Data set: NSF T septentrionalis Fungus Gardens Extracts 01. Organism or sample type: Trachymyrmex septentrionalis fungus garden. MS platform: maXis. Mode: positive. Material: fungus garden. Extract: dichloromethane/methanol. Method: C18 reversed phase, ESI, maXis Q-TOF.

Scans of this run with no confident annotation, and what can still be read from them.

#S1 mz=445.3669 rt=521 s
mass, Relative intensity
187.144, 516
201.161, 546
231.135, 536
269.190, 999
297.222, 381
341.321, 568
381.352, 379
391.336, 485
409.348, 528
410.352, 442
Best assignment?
Composition C29H49O3+; not identified further. Much of the strong signal is not assigned to this ion.

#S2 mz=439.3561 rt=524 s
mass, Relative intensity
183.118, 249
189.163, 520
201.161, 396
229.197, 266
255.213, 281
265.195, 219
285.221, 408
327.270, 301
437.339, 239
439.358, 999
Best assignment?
Composition C30H47O2+; not identified further.

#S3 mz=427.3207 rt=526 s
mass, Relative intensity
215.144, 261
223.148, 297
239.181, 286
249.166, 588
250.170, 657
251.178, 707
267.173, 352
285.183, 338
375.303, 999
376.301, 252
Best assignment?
Ion formula probably C28H43O3+.

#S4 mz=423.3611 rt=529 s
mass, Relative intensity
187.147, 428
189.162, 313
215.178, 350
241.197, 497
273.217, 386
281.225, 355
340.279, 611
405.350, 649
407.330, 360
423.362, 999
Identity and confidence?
Ion formula probably C30H47O+.

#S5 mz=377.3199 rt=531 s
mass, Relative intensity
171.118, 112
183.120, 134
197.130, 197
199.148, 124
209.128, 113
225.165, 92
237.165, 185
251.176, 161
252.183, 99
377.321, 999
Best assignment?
Ion formula probably C28H41+. This scan alone may not settle the call.

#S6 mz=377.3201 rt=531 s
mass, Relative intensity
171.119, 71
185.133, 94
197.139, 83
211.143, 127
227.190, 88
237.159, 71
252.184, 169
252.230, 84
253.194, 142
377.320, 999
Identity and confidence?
Ion formula probably C28H41+.

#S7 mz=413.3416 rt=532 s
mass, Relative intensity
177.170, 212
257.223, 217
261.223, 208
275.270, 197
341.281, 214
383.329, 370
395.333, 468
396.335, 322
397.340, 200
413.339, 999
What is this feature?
Ion formula probably C28H45O2+.

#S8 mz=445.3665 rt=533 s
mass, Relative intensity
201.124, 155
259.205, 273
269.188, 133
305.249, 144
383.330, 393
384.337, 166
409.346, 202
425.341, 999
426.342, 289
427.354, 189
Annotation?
Composition C29H49O3+; not identified further.

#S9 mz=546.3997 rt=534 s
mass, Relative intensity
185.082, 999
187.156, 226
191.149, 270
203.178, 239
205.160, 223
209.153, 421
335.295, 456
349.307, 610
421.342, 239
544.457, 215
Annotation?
Ion formula probably C29H56NO8+. This ion alone may not settle the call.

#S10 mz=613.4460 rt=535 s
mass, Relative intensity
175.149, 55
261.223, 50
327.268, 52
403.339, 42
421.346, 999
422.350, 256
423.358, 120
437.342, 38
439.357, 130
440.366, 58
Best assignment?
Likely formula C38H60O6 ([M+H]+, ion C38H61O6+).
Ranked candidates for C38H60O6 [M+H]+: CCC(C)(CC(=O)O)CC(=O)OC1CCC2(C)C(CCC3(C)C2CC=C2C4CC(C)(C)CCC4(C(=O)O)CCC23C)C1(C)C: 0.28; C=C(C)C1CCC2(C(=O)OCC3COC(C)(C)O3)CCC3(C)C(CCC4C5(C)CCC(OC(C)=O)C(C)(C)C5CCC43C)C12: 0.06; C=C(C)C1CCC2(C(=O)O)CCC3(C)C(CCC4C5(C)CCC(OC(=O)CC(C)(C)CC(=O)OC)C(C)(C)C5CCC43C)C12: 0.06; CC1(C)CCC2(C(=O)O)CCC3(C)C(=CCC4C5(C)CCC(OC(=O)CCCCCCC(=O)O)C(C)(C)C5CCC43C)C2C1: 0.05; C=C(C)C1CCC2(C(=O)OC(C)(C)C)CCC3(C)C(CCC4C5(C)CCC(OC(C)=O)C(C)(COC(C)=O)C5CCC43C)C12: 0.05; none of these: 0.50
Peak formulas, by exact mass: 327.268 = C23H35O+; 403.339 = C23H47O5+; 421.346 = C30H45O+ (C8H16O5 lost); 439.357 = C30H47O2+ (C8H14O4 lost)

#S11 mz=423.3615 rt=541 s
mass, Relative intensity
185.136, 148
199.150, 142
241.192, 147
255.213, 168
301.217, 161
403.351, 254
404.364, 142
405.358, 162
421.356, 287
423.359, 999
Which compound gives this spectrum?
Ion formula probably C30H47O+. This scan alone may not settle the call. Much of the strong signal is not assigned to this ion.

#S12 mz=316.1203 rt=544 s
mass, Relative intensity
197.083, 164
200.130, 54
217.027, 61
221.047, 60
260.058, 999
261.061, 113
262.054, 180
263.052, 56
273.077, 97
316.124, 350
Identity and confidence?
Likely Bumetrizole, Cc1cc(-n2nc3ccc(Cl)cc3n2)c(O)c(C(C)(C)C)c1 (C17H18ClN3O, [M+H]+). Likely class: Azoles.
Ranked candidates for C17H18ClN3O [M+H]+: Bumetrizole, Cc1cc(-n2nc3ccc(Cl)cc3n2)c(O)c(C(C)(C)C)c1: 0.85; none of these: 0.15
Peak formulas, by exact mass: 197.083 = C13H11NO+•; 221.047 = C11H10ClN2O+ (C6H9N lost); 260.058 = C13H11ClN3O+ (*c1cc(C)cc(-n2nc3ccc(Cl)cc3n2)c1O); 316.124 = precursor

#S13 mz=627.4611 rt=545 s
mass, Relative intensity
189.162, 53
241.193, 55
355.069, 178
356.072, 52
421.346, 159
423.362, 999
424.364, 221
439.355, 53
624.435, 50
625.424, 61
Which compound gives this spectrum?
Ion formula probably C39H63O6+.
Peak formulas, by exact mass: 421.346 = C30H45O+; 423.362 = C30H47O+; 439.355 = C30H47O2+ (C9H16O4 lost)

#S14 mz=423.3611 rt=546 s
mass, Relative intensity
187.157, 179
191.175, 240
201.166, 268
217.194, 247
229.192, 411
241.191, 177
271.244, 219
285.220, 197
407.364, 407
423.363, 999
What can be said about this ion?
Ion formula probably C30H47O+.

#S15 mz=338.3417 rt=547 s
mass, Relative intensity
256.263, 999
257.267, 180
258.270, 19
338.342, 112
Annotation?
Likely N-cyclohexylhexadecanamide, CCCCCCCCCCCCCCCC(=O)NC1CCCCC1 or a close isomer (C22H43NO, [M+H]+). Likely class: Fatty Acyls.
Ranked candidates for C22H43NO [M+H]+: N-cyclohexylhexadecanamide, CCCCCCCCCCCCCCCC(=O)NC1CCCCC1: 0.74; none of these: 0.26
Peak formulas, by exact mass: 256.263 = C16H34NO+ (C6H10 lost); 338.342 = precursor

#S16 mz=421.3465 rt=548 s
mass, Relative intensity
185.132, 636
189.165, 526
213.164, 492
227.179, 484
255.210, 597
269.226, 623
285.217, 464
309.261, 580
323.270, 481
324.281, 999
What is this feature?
Ion formula probably C30H45O+.

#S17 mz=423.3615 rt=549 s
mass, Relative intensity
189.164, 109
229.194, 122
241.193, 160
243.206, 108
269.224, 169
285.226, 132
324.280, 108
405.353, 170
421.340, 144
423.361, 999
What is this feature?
Ion formula probably C30H47O+.

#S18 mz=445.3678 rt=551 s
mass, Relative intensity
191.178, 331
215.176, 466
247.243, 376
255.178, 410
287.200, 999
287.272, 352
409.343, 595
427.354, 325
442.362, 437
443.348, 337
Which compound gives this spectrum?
Ion formula probably C29H49O3+.

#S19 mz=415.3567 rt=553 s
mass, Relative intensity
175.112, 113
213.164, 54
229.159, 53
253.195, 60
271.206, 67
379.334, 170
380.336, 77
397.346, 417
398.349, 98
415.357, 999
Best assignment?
Likely formula C28H46O2 ([M+H]+, ion C28H47O2+). Likely class: Steroids and steroid derivatives.
Peak formulas, by exact mass: 175.112 = C12H15O+; 213.164 = C16H21+; 229.159 = C16H21O+ (C12H26O lost); 271.206 = C19H27O+ (C9H20O lost); 379.334 = C28H43+ (2 H2O lost); 397.346 = C28H45O+ (H2O lost); 415.357 = precursor

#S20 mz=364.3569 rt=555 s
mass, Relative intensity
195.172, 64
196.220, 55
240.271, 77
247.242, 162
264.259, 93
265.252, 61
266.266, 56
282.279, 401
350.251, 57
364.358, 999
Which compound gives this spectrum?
Ion formula probably C24H46NO+.

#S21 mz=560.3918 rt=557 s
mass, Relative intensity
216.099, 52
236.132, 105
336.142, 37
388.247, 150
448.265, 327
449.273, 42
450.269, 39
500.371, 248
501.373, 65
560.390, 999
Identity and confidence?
Likely formula C31H55NO6 ([M+Na]+, ion C31H55NNaO6+).
Peak formulas, by exact mass: 216.099 = C11H15NNaO2+; 336.142 = C15H23NNaO6+; 388.247 = C21H35NNaO4+ (C10H20O2 lost); 448.265 = C23H39NNaO6+ (C8H16 lost); 449.273 = C23H40NNaO6+•; 500.371 = C29H51NNaO4+ (C2H4O2 lost); 560.390 = precursor

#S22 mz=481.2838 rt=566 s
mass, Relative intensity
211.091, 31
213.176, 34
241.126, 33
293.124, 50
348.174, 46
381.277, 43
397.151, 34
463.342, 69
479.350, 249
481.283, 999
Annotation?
Ion formula probably C28H43NaO3P+. This ion alone may not settle the call.

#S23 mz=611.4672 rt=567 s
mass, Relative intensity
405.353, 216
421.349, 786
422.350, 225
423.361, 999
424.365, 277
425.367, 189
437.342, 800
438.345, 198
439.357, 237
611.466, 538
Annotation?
Ion formula probably C39H63O5+. This scan alone may not settle the call.

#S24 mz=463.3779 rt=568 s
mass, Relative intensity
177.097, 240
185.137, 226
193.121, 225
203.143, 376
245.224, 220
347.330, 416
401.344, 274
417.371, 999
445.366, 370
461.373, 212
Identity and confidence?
Composition C29H51O4+; not identified further.

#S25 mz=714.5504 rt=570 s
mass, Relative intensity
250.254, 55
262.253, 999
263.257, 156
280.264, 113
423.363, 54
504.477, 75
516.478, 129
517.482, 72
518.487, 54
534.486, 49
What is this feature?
Tentatively the lipid HexCer 34:2;O3 (C40H75NO9, [M+H]+).
Peak formulas, by exact mass: 262.253 = C18H32N+; 280.264 = C18H34NO+; 504.477 = C33H62NO2+; 516.478 = C34H62NO2+ (C6H14O7 lost); 517.482 = C31H65O5+ (C9H11NO4 lost); 534.486 = C34H64NO3+ (C6H12O6 lost)

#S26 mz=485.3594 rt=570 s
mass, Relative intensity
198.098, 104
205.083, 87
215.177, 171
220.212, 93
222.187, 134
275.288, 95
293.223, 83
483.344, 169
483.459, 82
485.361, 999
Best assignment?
Ion formula probably C29H50NaO4+. This ion alone may not settle the call.

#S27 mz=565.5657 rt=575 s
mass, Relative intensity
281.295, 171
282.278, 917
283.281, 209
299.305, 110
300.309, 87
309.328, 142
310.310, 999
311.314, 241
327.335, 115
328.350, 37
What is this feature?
Likely N-[2-(hexadecanoylamino)ethyl]octadecanamide, CCCCCCCCCCCCCCCCCC(=O)NCCNC(=O)CCCCCCCCCCCCCCC or a close isomer (C36H72N2O2, [M+H]+). Likely class: Fatty Acyls. This scan alone may not settle the call.
Ranked candidates for C36H72N2O2 [M+H]+: N-[2-(hexadecanoylamino)ethyl]octadecanamide, CCCCCCCCCCCCCCCCCC(=O)NCCNC(=O)CCCCCCCCCCCCCCC: 0.74; none of these: 0.26
Peak formulas, by exact mass: 281.295 = C18H37N2+; 282.278 = C18H36NO+; 299.305 = C18H39N2O+; 310.310 = C20H40NO+

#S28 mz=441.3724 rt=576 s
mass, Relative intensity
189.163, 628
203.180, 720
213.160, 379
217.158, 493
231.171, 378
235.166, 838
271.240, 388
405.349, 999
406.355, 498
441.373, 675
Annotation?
Composition C30H49O2+; not identified further.

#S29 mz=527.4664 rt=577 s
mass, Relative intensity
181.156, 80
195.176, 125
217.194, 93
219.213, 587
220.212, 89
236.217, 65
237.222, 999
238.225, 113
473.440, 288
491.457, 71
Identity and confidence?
Composition C32H63O5+; not identified further.

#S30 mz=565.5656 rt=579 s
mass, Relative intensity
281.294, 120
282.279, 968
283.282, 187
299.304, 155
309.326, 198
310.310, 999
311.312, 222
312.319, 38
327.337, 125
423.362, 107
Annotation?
Likely N-[2-(hexadecanoylamino)ethyl]octadecanamide, CCCCCCCCCCCCCCCCCC(=O)NCCNC(=O)CCCCCCCCCCCCCCC or a close isomer (C36H72N2O2, [M+H]+). Likely class: Fatty Acyls.
Ranked candidates for C36H72N2O2 [M+H]+: N-[2-(hexadecanoylamino)ethyl]octadecanamide, CCCCCCCCCCCCCCCCCC(=O)NCCNC(=O)CCCCCCCCCCCCCCC: 0.73; none of these: 0.27
Peak formulas, by exact mass: 281.294 = C18H37N2+; 282.279 = C18H36NO+; 309.326 = C20H41N2+; 310.310 = C20H40NO+; 327.337 = C20H43N2O+
